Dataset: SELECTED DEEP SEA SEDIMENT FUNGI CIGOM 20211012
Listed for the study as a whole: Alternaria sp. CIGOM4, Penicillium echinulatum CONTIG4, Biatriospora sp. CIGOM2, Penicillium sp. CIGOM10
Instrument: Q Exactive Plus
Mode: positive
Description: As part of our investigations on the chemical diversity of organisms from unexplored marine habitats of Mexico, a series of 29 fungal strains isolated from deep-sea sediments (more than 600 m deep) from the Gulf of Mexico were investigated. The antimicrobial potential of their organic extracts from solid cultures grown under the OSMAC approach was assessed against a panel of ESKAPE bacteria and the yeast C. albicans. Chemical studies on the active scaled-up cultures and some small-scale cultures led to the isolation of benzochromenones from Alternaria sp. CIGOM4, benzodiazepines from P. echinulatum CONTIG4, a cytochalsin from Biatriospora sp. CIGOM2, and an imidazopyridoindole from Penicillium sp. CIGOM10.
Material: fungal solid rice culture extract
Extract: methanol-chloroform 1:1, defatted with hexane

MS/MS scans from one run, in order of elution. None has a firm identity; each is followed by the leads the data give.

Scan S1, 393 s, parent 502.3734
strong (>30%): 67.0549 [C5H7+] 69.0707 [C5H9+] 71.0862 [C5H11+] 81.0704 [C6H9+] 83.0860 [C6H11+] 89.0602 93.0703 [C7H9+] 95.0859 [C7H11+] 109.1013 [C8H13+] 121.1012 133.0858
medium (5-30%): 57.0707 [C4H9+] 79.0548 [C6H7+] 85.1017 [C6H13+] 87.0445 [C4H7O2+] 105.0702 [C8H9+] 107.0859 [C8H11+] 119.0856 [C9H11+] 121.0650 [C8H9O+] 123.1170 [C9H15+] 139.1114 [C9H15O+] 147.1167 [C11H15+]
Call: Likely formula C27H48O7 ([M+NH4]+, ion C27H52NO7+). Confidence 0.73.

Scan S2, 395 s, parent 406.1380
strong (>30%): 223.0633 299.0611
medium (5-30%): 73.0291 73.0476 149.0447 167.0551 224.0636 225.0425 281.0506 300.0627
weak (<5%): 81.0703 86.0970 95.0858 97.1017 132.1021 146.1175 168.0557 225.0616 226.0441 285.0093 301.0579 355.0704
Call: Reads as siloxane background ion. Confidence 0.95.

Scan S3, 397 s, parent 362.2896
strong (>30%): 57.0707 [C4H9+] 67.0549 [C5H7+] 69.0706 [C5H9+] 71.0862 [C5H11+] 81.0704 [C6H9+] 83.0861 [C6H11+] 95.0859 [C7H11+] 97.1016 [C7H13+] 109.1015 [C8H13+] 111.1170 [C8H15+] 133.1012 [C10H13+] 147.1166 [C11H15+] 185.1170 [C10H17O3+] 245.2257
medium (5-30%): 73.0290 [C3H5O2+] 85.1016 [C6H13+] 99.0811 [C6H11O+] 107.0857 [C8H11+] 121.1016 167.1070 [C10H15O2+] 175.1483 [C13H19+] 263.2372 [C18H31O+]
Call: Likely formula C19H36O5 ([M+NH4]+, ion C19H40NO5+). Confidence 0.87.
Ranked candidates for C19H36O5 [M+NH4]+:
  20% bempedoic acid, CC(C)(CCCCCC(O)CCCCCC(C)(C)C(=O)O)C(=O)O
  80% none of these

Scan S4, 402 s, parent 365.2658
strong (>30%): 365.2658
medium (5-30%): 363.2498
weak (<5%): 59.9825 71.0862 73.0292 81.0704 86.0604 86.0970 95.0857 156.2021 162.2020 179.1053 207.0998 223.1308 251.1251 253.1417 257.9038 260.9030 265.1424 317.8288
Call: Small ions: 86.0970 C5H12N+, 86.0604 C4H8NO+, 81.0704 C6H9+.

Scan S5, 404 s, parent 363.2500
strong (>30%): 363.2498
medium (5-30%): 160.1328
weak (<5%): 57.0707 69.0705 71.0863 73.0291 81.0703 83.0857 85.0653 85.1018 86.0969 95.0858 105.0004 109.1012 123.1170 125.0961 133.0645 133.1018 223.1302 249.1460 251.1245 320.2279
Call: Small ions: 133.1018 C10H13+, 125.0961 C8H13O+, 123.1170 C9H15+, 109.1012 C8H13+, 95.0858 C7H11+, 86.0969 C5H12N+, 85.0653 C5H9O+, 83.0857 C6H11+, 81.0703 C6H9+.

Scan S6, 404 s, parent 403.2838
strong (>30%): 195.1013 [C11H15O3+]
medium (5-30%): 191.1791 [C14H23+] 196.1047 403.2837 [C25H39O4+ (precursor)]
weak (<5%): 73.0293 81.0704 83.0858 95.0858 [C7H11+] 107.0857 109.1014 121.1014 135.1169 177.1634 192.1826 203.1792 223.1325 251.1631 263.1638 283.2632 385.2720 386.2771
Call: Likely formula C25H38O4 ([M+H]+, ion C25H39O4+). Confidence 0.77.
Ranked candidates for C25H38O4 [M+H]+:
  19% CCCCCc1cc(=O)c2c(o1)OC1(C)CCC3C(C)(C)C(O)CCC3(C)C1C2 (in silico)
  81% none of these

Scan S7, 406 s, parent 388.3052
strong (>30%): 67.0550 [C5H7+] 71.0862 [C5H11+] 81.0705 [C6H9+] 95.0859 [C7H11+] 99.0808 [C6H11O+] 105.0702 [C8H9+] 109.1014 [C8H13+] 121.1012 147.1164 [C11H15+] 279.2311
medium (5-30%): 55.0551 [C4H7+] 69.0707 [C5H9+] 83.0860 [C6H11+] 93.0702 [C7H9+] 107.0858 [C8H11+] 123.1169 [C9H15+] 135.1168 137.1327 [C10H17+] 149.1323 [C11H17+] 163.1480 [C12H19+] 165.1272 [C11H17O+] 223.0629
Call: Likely formula C21H38O5 ([M+NH4]+, ion C21H42NO5+). Confidence 0.96.

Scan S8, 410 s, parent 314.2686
strong (>30%): 91.0547 [C7H7+] 149.0232
medium (5-30%): 57.0707 [C4H9+] 67.0549 [C5H7+] 69.0706 [C5H9+] 71.0862 [C5H11+] 81.0705 [C6H9+] 83.0860 [C6H11+] 92.0579 93.0703 [C7H9+] 95.0859 [C7H11+] 97.1016 [C7H13+] 107.0856 [C8H11+] 109.1014 [C8H13+] 121.1012 123.1170 [C9H15+] 125.0961 [C8H13O+] 135.1167 137.1326 [C10H17+] 153.1268 [C10H17O+] 261.2213 [C18H29O+] 279.2309
Call: Probably FA 18:2;O, C18H32O3, as [M+NH4]+. Confidence 0.82.

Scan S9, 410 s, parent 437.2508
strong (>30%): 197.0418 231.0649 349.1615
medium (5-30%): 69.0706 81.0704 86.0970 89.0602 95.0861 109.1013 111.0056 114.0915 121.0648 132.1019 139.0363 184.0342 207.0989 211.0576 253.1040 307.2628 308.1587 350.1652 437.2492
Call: Small ions: 132.1019 C6H14NO2+, 121.0648 C8H9O+, 114.0915 C6H12NO+, 109.1013 C8H13+, 95.0861 C7H11+, 89.0602 C4H9O2+, 86.0970 C5H12N+, 81.0704 C6H9+.

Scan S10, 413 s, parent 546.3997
strong (>30%): 71.0862 [C5H11+] 81.0705 [C6H9+] 89.0602 95.0860 [C7H11+] 133.0858 224.0703
medium (5-30%): 57.0707 [C4H9+] 67.0549 [C5H7+] 85.1018 [C6H13+] 87.0446 [C4H7O2+] 93.0704 [C7H9+] 109.1015 [C8H13+] 121.0649 [C8H9O+] 121.1011 135.1169 165.0910 [C10H13O2+] 177.1125 198.0910 [C13H12NO+] 209.1170 [C12H17O3+] 247.2051 [C17H27O+] 260.1630 291.2314 [C19H31O2+]
Call: Likely formula C29H52O8 ([M+NH4]+, ion C29H56NO8+). Likely class: Phenol ethers. Confidence 0.79.
Ranked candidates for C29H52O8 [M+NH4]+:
  39% CCCCCCCCCc1ccc(OCCOCCOCCOCCOCCOCCOCCO)cc1
  4% CC(C)CCCCCCc1ccc(OCCOCCOCCOCCOCCOCCOCCO)cc1
  57% none of these

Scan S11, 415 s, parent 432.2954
strong (>30%): 73.0291 [C3H5O2+]
medium (5-30%): 67.0549 [C5H7+] 69.0706 [C5H9+] 81.0705 [C6H9+] 83.0862 [C6H11+] 86.0969 [C5H12N+] 93.0703 [C7H9+] 95.0860 [C7H11+] 99.0810 [C6H11O+] 103.0393 [C4H7O3+] 105.0702 [C8H9+] 107.0859 [C8H11+] 109.1012 [C8H13+] 119.0856 [C9H11+] 121.0649 [C8H9O+] 121.1013 132.1019 [C6H14NO2+] 135.0802 [C9H11O+] 147.1168 [C11H15+] 153.0523 291.2308 311.2947 [C20H39O2+]
Call: Ion formula probably C22H42NO7+. This spectrum alone may not be enough to confirm it. Confidence 0.66.

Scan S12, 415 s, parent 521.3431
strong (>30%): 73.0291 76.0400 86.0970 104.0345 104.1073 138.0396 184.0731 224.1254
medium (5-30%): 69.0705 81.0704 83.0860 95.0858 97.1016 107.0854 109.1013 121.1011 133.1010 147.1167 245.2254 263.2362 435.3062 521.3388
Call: Small ions: 147.1167 C11H15+, 133.1010 C10H13+, 109.1013 C8H13+, 107.0854 C8H11+, 104.1073 C5H14NO+, 104.0345 C3H6NO3+, 97.1016 C7H13+, 95.0858 C7H11+, 86.0970 C5H12N+, 83.0860 C6H11+, 81.0704 C6H9+.

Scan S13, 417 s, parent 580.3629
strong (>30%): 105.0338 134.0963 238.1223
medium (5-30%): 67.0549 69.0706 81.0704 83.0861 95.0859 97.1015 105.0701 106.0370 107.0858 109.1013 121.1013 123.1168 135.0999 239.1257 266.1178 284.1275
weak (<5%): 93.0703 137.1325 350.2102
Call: Candidate ion formulas, none certain: C35H50NO6+ (76% of fragment height). If C35H50NO6+: assigned ions: 266.1178 C17H16NO2+, 238.1223 C16H16NO+, 137.1325 C10H17+, 134.0963 C9H12N+, 123.1168 C9H15+, 109.1013 C8H13+, 107.0858 C8H11+, 105.0701 C8H9+, 105.0338 C7H5O+, 97.1015 C7H13+, 95.0859 C7H11+, 93.0703 C7H9+, 83.0861 C6H11+, 81.0704 C6H9+, 69.0706 C5H9+, 67.0549 C5H7+.

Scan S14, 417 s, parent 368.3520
strong (>30%): 309.2783 [C20H37O2+]
medium (5-30%): 310.2816 324.3253 368.3520 [C23H46NO2+ (precursor)]
weak (<5%): 57.0704 59.9723 60.0813 62.0604 69.0706 71.0864 81.0703 83.0858 85.1014 89.0600 95.0860 97.1019 121.0648 121.1009 165.0906 227.1275 311.2859 325.3295
Call: Tentatively the lipid FA 18:1 ester of choline (C23H46NO2, [M]+). Confidence 0.62.

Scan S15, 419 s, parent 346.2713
strong (>30%): 57.0707 [C4H9+] 73.0291 [C3H5O2+] 346.2721 [C20H37NNaO2+ (precursor)]
medium (5-30%): 67.0549 [C5H7+] 69.0706 [C5H9+] 71.0862 [C5H11+] 81.0705 [C6H9+] 83.0861 [C6H11+] 85.1017 [C6H13+] 86.0971 [C5H12N+] 93.0704 [C7H9+] 95.0860 [C7H11+] 97.1016 [C7H13+] 107.0857 [C8H11+] 109.1015 [C8H13+] 111.1171 [C8H15+] 120.9953 121.1013 123.1170 [C9H15+] 133.1013 [C10H13+] 135.1170 147.1170 [C11H15+]
Call: Tentatively the lipid NAE 18:2 (C20H37NO2, [M+Na]+). Another ion of the same compound would help confirm this. Confidence 0.64.

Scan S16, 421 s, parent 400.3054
strong (>30%): 121.0649 [C8H9O+]
medium (5-30%): 67.0549 [C5H7+] 73.0290 [C3H5O2+] 81.0704 [C6H9+] 83.0861 [C6H11+] 95.0859 [C7H11+] 109.1014 [C8H13+] 122.0681 123.1169 [C9H15+] 137.1323 [C10H17+] 293.2468
weak (<5%): 57.0707 [C4H9+] 69.0705 [C5H9+] 71.0862 74.0607 97.1016 120.9954 121.1009 135.1168 144.1017 [C7H14NO2+] 151.1479 [C11H19+] 173.1325
Call: Ion formula probably C22H42NO5+. This spectrum alone may not be enough to confirm it. Confidence 0.60.

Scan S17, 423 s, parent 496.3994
strong (>30%): 86.0969 [C5H12N+] 132.1018 [C6H14NO2+] 170.1537 [C10H20NO+]
medium (5-30%): 57.0707 [C4H9+] 67.0549 [C5H7+] 69.0706 [C5H9+] 81.0704 [C6H9+] 83.0860 [C6H11+] 89.0602 95.0859 [C7H11+] 97.1016 [C7H13+] 107.0858 [C8H11+] 109.1014 [C8H13+] 111.1171 [C8H15+] 119.0858 [C9H11+] 121.1014 123.1170 [C9H15+] 147.1167 [C11H15+] 198.1486 [C11H20NO2+] 216.1588 [C11H22NO3+]
weak (<5%): 133.1002 161.1323 [C12H17+]
Call: [M+H]+ of C29H53NO5; probably Orlistat, CCCCCCCCCCCC(CC1OC(=O)C1CCCCCC)OC(=O)C(CC(C)C)NC=O or a near isomer. Likely class: Carboxylic acids and derivatives. Confidence 0.82.
Ranked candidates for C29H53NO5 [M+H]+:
  48% Orlistat, CCCCCCCCCCCC(CC1OC(=O)C1CCCCCC)OC(=O)C(CC(C)C)NC=O
  12% CCCCCCCCCCCC1CC(OC(=O)C(CC(C)C)NC=O)C(CCCCCC)C(=O)O1
  5% CCCCCCCCCCCC(CC1OC(=O)C1CCCCCC)OC(=O)C(NC=O)C(C)CC
  3% CCCCCCCCCC(CC1OC(=O)C1CCCCCCCC)OC(=O)C(CC(C)C)NC=O
  32% none of these

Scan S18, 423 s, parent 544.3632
strong (>30%): 67.0550 [C5H7+] 69.0706 [C5H9+] 81.0704 [C6H9+] 83.0860 [C6H11+] 86.0969 [C5H12N+] 88.0397 [C3H6NO2+] 89.0601 93.0704 [C7H9+] 95.0858 [C7H11+] 100.1123 [C6H14N+] 105.0701 [C8H9+] 107.0857 [C8H11+] 109.1013 [C8H13+] 132.1018 [C6H14NO2+] 134.0447 [C4H8NO4+] 135.1166 144.1382 [C8H18NO+] 157.1009 [C12H13+] 172.1332 [C9H18NO2+] 173.0960 [C12H13O+] 175.1115 [C12H15O+] 542.3360
Call: Ion formula probably C32H50NO6+. Confidence 0.53.

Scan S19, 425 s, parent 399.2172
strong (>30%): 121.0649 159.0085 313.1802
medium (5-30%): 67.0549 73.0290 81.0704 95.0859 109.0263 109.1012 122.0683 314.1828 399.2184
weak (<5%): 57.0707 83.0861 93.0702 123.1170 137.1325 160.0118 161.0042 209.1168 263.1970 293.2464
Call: Small ions: 121.0649 C8H9O+, 109.1012 C8H13+, 95.0859 C7H11+, 81.0704 C6H9+.

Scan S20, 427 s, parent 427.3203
strong (>30%): 69.0706 [C5H9+] 83.0861 [C6H11+] 101.0601 [C5H9O2+] 219.1013 [C13H15O3+]
medium (5-30%): 57.0707 [C4H9+] 81.0705 [C6H9+] 93.0704 [C7H9+] 95.0859 [C7H11+] 97.1016 [C7H13+] 107.0858 [C8H11+] 109.1015 [C8H13+] 119.0855 [C9H11+] 121.1011 133.1012 [C10H13+] 135.1168 145.1010 [C11H13+] 147.1168 [C11H15+] 191.1066 [C12H15O2+] 217.1949 [C16H25+] 267.1741 [C19H23O+] 391.2995 [C28H39O+] 409.3120
Call: Likely formula C28H42O3 ([M+H]+, ion C28H43O3+). Likely class: Steroids and steroid derivatives. Confidence 0.78.
Ranked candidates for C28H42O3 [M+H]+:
  7% 5,8-Epidioxyergosta-6,9(11),22-trien-3-ol, CC(C)C(C)C=CC(C)C1CCC2C34C=CC5(CC(O)CCC5(C)C3=CCC12C)OO4
  6% CC(C)C(C)C=CC(C)C1CCC2C3C(=O)C4OC45CC(O)CCC5(C)C3=CCC12C
  87% none of these

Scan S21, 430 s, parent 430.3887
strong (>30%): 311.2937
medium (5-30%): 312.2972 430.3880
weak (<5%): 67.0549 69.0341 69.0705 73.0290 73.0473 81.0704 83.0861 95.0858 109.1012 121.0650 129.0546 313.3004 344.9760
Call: Ion formula C25H52NO4+; adduct and structure open.

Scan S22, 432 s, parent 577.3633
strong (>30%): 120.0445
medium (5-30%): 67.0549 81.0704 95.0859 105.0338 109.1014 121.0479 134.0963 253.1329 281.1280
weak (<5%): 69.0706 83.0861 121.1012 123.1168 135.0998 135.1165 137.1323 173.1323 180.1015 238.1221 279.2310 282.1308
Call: Small ions: 134.0963 C9H12N+, 109.1014 C8H13+, 95.0859 C7H11+, 81.0704 C6H9+.
